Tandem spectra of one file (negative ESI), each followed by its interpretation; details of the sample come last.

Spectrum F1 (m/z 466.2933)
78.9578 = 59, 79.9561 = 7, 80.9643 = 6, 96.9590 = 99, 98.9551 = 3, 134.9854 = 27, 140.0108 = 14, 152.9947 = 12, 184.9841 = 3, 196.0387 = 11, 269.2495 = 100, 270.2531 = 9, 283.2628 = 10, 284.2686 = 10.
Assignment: The ion is C22H45NO7P-.

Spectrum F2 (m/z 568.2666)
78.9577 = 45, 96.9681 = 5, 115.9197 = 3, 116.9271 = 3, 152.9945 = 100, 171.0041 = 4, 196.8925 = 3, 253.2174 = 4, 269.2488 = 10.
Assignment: A weak lead: LPS 22:6, C28H44NO9P, [M-H]-.
Peaks:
  78.9577: O3P-
  96.9681: H2O4P-
  152.9945: C3H6O5P-

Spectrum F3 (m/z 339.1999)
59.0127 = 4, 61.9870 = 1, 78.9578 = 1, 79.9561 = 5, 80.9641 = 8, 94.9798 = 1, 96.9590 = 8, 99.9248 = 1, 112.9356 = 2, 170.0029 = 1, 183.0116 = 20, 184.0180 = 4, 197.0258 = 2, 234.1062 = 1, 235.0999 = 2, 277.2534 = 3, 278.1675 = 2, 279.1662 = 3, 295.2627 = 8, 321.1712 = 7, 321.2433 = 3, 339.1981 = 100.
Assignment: Tentative composition C19H31O3S-.
Ranked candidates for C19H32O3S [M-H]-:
  4-tridecylbenzenesulfonic acid, CCCCCCCCCCCCCc1ccc(S(=O)(=O)O)cc1, p=0.20
  4-tridecan-3-ylbenzenesulfonic acid, CCCCCCCCCCC(CC)c1ccc(S(=O)(=O)O)cc1, p=0.06
  3-tridecylbenzenesulfonic acid, CCCCCCCCCCCCCc1cccc(S(=O)(=O)O)c1, p=0.04
  something else, p=0.70
Peaks:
  59.0127: C2H3O2-
  80.9641: HO3S-
  94.9798: CH3O3S-
  183.0116: C8H7O3S-
  197.0258: C9H9O3S-
  339.1981: C19H31O3S- precursor

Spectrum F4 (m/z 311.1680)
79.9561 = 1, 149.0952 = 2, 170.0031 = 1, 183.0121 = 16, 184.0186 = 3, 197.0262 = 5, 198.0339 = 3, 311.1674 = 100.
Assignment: Ion C17H27O3S-, likely [M-H]- of C17H28O3S; structure open.

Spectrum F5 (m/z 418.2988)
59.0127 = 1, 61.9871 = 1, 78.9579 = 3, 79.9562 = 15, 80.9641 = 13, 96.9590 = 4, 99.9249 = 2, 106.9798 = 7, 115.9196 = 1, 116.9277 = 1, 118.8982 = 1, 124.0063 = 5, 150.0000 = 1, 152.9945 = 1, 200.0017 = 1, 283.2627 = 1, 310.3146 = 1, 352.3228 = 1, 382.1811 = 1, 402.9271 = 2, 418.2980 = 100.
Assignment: [M-H]- of C22H45NO4S; probably N-eicosanoyl-taurine, CCCCCCCCCCCCCCCCCCCC(=O)NCCS(=O)(=O)O or a near isomer.
Ranked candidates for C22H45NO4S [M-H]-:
  N-eicosanoyl-taurine, CCCCCCCCCCCCCCCCCCCC(=O)NCCS(=O)(=O)O, p=0.78
  something else, p=0.22
Peaks:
  59.0127: C2H3O2-
  80.9641: HO3S-
  96.9590: HO4S-
  106.9798: C2H3O3S-
  124.0063: C2H6NO3S-
  283.2627: C18H35O2-
  418.2980: C22H44NO4S- precursor

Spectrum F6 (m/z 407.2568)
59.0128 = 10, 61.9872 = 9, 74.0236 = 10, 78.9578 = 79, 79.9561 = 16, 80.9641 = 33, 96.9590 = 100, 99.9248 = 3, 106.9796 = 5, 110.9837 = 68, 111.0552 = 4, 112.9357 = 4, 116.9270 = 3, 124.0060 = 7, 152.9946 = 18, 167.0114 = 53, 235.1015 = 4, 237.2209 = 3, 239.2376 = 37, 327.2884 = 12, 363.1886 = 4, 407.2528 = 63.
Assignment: The ion is C20H40O6P-.

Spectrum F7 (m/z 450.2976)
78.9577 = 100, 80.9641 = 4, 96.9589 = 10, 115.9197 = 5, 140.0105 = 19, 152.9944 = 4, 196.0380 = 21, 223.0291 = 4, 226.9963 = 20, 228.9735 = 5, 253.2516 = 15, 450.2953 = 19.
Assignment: Probably LPE O-17:1, C22H46NO6P, as [M-H]-.
Peaks:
  78.9577: O3P-
  140.0105: C2H7NO4P-
  152.9944: C3H6O5P-
  253.2516: C17H33O-
  450.2953: C22H45NO6P- precursor

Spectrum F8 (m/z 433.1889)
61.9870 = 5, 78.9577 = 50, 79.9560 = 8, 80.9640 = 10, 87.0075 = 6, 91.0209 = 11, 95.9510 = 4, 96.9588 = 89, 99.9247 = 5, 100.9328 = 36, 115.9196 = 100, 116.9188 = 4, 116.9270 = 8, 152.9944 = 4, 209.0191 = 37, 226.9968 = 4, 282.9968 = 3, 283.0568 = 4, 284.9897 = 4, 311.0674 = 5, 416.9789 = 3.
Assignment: Tentative composition C18H32F3O6S-. Another ion of the same compound would help confirm this. Some main peaks are unassigned, so the spectrum may be mixed.

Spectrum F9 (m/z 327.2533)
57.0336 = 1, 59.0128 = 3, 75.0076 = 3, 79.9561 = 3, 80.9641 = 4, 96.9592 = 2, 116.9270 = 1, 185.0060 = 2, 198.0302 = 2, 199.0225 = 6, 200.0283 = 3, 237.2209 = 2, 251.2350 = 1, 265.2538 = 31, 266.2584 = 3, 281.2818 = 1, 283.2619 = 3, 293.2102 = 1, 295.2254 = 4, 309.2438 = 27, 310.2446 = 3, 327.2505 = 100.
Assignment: Precursor loses CH4O to 295.2254. Fragments with one fitting formula: 75.0076 C2H3O3-, 59.0128 C2H3O2-. No formula scored well. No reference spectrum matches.

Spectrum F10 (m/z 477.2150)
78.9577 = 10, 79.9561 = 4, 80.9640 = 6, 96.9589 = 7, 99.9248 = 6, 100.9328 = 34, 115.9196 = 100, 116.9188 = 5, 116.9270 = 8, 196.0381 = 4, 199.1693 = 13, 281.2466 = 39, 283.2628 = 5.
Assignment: Tentative composition C20H36F3O7S-. Another ion of the same compound would help confirm this. Some main peaks are unassigned, so the spectrum may be mixed.

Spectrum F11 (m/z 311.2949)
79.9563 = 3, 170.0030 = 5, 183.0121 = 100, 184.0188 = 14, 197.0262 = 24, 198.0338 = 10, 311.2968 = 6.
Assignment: Tentative composition C20H39O2-.

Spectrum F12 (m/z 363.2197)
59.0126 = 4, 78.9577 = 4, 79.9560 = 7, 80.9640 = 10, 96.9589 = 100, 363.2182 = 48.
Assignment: Ion C18H35O5S-, likely [M-H]- of C18H36O5S; structure open.
Ranked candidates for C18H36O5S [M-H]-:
  2-hydroxy-3-oxooctadecane-2-sulfonic acid, CCCCCCCCCCCCCCCC(=O)C(C)(O)S(=O)(=O)O, p=0.11
  CCCCCCCCCCCCCCCC(=O)C(O)CS(=O)(=O)O (in silico), p=0.05
  2-sulfooctadecanoic acid, CCCCCCCCCCCCCCCCC(C(=O)O)S(=O)(=O)O, p=0.04
  something else, p=0.80
Peaks:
  59.0126: C2H3O2-
  80.9640: HO3S-
  96.9589: HO4S-
  363.2182: C18H35O5S- precursor

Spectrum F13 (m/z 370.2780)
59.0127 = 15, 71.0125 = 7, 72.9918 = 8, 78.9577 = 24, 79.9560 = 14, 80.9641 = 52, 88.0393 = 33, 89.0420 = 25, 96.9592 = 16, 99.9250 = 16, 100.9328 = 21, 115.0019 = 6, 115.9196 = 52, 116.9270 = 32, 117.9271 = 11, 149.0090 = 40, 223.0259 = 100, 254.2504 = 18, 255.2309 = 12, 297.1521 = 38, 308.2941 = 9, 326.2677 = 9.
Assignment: Fragments with one fitting formula: 88.0393 C3H6NO2-, 59.0127 C2H3O2-. No formula scored well. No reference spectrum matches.

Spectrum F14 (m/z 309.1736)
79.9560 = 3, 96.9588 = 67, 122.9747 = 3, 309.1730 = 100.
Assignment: [M-H]- of C14H30O5S; probably C12-ae1s (tentative), CCCCCCCCCCCCOCCOS(=O)(=O)O or a near isomer. Class: Organic sulfuric acids and derivatives.
Ranked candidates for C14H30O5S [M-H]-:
  C12-ae1s (tentative), CCCCCCCCCCCCOCCOS(=O)(=O)O, p=0.81
  something else, p=0.19
Peaks:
  96.9588: HO4S-
  122.9747: C2H3O4S-
  309.1730: C14H29O5S- precursor

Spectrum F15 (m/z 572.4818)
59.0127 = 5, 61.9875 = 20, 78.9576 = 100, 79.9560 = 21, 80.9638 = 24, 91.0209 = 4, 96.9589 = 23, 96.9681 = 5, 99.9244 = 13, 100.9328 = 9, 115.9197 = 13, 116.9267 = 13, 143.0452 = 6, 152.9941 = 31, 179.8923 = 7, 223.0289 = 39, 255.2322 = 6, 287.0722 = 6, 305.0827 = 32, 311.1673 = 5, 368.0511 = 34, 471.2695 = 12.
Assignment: Fragments with one fitting formula: 143.0452 C5H7N2O3-, 59.0127 C2H3O2-. No formula scored well. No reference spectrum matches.

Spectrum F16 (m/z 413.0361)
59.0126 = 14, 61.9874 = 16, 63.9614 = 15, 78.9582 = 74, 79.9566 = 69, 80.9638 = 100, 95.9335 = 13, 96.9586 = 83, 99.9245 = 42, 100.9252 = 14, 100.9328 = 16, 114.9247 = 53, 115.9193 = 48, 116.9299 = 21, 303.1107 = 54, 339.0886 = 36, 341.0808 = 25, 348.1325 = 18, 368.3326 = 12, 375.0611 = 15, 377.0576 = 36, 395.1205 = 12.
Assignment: Reads as inorganic or metal-containing ion.

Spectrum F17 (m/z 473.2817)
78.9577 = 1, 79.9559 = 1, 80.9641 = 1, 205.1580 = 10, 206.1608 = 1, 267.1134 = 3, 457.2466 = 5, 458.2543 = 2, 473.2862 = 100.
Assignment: Tentative formulas, best first: C28H42O4P- (score 0.40, explains 77%). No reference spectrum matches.

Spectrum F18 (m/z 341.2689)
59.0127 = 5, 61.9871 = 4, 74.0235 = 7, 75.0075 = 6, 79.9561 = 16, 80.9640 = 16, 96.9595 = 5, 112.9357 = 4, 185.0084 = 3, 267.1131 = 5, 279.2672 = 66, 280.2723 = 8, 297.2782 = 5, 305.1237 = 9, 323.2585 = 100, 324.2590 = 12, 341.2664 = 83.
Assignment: Ion C20H37O4-, likely [M-H]- of C20H38O4; structure open.

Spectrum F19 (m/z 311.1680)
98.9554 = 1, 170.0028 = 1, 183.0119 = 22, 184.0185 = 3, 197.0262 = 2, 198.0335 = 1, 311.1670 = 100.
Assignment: Ion C17H27O3S-, likely [M-H]- of C17H28O3S; structure open.

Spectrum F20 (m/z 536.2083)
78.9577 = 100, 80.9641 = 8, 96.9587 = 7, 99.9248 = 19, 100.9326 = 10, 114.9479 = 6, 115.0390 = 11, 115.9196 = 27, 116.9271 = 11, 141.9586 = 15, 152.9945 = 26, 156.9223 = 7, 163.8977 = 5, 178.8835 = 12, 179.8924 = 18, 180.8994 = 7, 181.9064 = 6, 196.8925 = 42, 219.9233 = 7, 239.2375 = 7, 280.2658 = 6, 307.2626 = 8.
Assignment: Fragments with one fitting formula: 115.0390 C5H7O3-. No formula scored well. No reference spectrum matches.

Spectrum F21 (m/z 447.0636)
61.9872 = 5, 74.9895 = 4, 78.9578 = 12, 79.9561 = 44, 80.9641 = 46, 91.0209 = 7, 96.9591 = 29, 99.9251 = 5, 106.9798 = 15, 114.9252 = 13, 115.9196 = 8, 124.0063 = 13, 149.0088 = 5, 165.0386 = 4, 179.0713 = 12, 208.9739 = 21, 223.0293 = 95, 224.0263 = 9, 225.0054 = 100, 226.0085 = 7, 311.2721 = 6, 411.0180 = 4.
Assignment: The ion at 223.0293 would be the monomer if this is a proton-bound dimer. Tentative formulas, best first: C15H19N4O8S2- (score 0.21, explains 83%). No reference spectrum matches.

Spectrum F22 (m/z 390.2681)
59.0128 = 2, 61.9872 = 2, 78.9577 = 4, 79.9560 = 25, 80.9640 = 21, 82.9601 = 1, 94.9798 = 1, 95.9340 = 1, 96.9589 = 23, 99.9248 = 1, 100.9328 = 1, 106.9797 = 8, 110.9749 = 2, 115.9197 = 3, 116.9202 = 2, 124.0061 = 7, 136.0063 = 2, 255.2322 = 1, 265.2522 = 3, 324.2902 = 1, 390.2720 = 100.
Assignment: Tentative formulas, best first: C20H40NO4S- (score 0.89, explains 74%). Top candidate: [M-H]- of C20H41NO4S. If C20H40NO4S-: main product ions: 265.2522 C18H33O-, 255.2322 C16H31O2-, 136.0063 C3H6NO3S-, 124.0061 C2H6NO3S-, 110.9749 CH3O4S-, 106.9797 C2H3O3S-, 96.9589 HO4S-, 80.9640 HO3S-, 59.0128 C2H3O2-. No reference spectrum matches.

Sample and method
Organism listed for the study: Rattus norvegicus
Acquired on: Thermo Q Exactive HF-X Orbitrap
Method: negative ion mode, reversed phase HSS T3
Sample: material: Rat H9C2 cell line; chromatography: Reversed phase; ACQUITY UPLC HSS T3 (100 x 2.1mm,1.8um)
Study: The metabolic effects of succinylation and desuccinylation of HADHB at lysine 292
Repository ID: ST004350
